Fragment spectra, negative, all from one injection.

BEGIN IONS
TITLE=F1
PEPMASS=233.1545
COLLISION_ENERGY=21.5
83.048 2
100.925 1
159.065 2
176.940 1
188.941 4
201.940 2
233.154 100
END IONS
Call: Likely inorganic or metal-containing ion. A better scan would help confirm this. (p = 0.78). tR 24.4 min.

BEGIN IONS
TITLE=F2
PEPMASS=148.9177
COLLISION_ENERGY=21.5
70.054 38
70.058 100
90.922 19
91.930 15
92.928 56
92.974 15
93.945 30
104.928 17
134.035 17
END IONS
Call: Likely inorganic or metal-containing ion. A better scan would help confirm this. (p = 0.78). tR 24.4 min.

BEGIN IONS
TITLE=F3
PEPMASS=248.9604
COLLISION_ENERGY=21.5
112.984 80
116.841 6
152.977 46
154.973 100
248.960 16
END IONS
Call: Likely inorganic or metal-containing ion. (p = 0.80). tR 24.4 min.

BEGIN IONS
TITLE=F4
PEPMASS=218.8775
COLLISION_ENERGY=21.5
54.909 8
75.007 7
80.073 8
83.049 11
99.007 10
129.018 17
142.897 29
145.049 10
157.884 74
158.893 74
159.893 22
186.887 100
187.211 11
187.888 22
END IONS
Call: Likely inorganic or metal-containing ion. (p = 0.80). tR 24.4 min.

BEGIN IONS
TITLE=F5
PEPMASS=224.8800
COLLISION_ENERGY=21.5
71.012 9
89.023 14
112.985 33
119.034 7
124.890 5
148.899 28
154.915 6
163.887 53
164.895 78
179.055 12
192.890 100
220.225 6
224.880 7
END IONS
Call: Likely inorganic or metal-containing ion. (p = 0.80). tR 24.4 min.

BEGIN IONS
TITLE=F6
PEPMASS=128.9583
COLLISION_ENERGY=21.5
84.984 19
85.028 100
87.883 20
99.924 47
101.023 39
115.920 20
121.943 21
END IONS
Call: Likely inorganic or metal-containing ion. A better scan would help confirm this. (p = 0.78) The spectrum may be mixed. tR 24.4 min.

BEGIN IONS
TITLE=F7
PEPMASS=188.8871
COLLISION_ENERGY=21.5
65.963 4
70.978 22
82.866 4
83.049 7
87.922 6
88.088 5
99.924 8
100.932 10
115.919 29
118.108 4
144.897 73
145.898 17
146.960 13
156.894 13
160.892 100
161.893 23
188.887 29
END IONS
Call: Likely inorganic or metal-containing ion. (p = 0.80). tR 24.4 min.

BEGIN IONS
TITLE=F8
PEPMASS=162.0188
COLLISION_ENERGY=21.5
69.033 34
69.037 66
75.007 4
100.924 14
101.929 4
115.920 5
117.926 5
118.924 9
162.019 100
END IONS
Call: Likely inorganic or metal-containing ion. A better scan would help confirm this. (p = 0.78) The spectrum may be mixed. tR 24.4 min.

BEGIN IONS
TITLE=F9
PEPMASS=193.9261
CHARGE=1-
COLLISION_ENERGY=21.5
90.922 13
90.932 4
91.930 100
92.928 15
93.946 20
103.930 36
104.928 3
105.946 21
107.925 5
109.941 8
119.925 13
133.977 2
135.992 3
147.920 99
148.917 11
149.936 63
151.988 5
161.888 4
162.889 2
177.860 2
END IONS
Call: Likely inorganic or metal-containing ion. (p = 0.80). tR 24.5 min.

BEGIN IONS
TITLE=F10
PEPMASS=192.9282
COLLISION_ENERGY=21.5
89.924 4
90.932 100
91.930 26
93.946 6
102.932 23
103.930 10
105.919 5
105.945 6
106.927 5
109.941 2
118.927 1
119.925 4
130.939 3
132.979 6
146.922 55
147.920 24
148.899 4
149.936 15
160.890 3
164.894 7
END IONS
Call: Likely inorganic or metal-containing ion. (p = 0.80). tR 24.5 min.

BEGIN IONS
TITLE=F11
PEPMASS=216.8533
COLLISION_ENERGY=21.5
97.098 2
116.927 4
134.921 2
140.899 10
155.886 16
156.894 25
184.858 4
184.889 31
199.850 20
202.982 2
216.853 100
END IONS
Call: Likely inorganic or metal-containing ion. (p = 0.80) The spectrum may be mixed. tR 24.5 min.

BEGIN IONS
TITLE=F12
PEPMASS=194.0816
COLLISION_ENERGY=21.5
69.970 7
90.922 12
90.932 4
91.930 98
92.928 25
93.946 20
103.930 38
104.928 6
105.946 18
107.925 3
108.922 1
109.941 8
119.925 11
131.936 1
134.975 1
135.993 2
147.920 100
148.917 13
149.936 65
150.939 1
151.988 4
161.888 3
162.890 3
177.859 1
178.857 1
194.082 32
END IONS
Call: Likely inorganic or metal-containing ion. (p = 0.80) The spectrum may be mixed. tR 24.5 min.

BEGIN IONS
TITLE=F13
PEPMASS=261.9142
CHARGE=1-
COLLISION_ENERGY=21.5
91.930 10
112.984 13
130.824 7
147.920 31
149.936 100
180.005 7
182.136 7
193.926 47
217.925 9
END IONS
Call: Likely inorganic or metal-containing ion. (p = 0.80). tR 24.5 min.

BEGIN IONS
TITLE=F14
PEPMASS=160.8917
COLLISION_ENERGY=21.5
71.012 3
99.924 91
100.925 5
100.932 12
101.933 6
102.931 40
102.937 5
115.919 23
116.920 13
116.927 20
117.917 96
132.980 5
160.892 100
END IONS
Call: Likely inorganic or metal-containing ion. (p = 0.80) The spectrum may be mixed. tR 24.5 min.

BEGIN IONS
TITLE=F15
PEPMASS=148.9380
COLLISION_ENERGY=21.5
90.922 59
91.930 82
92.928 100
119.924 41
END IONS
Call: Likely inorganic or metal-containing ion. (p = 0.80) The spectrum may be mixed. tR 24.5 min.

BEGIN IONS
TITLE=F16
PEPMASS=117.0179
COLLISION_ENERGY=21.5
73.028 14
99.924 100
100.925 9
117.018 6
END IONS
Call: Likely inorganic or metal-containing ion. (p = 0.80) The spectrum may be mixed. tR 24.5 min.

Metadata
Species: Solanum lycopersicum
MS platform: Thermo Q Exactive Plus Orbitrap
Study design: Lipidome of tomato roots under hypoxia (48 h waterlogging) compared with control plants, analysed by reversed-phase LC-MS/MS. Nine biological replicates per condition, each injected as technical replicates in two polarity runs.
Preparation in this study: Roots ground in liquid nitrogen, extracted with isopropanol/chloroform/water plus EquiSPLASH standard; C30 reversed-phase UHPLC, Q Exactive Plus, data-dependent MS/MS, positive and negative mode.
Strain: Moneymaker
Extract: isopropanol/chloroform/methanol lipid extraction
Method: C30 reversed phase, negative mode
Material: roots
Treatment: hypoxia (48 h waterlogging)
Project: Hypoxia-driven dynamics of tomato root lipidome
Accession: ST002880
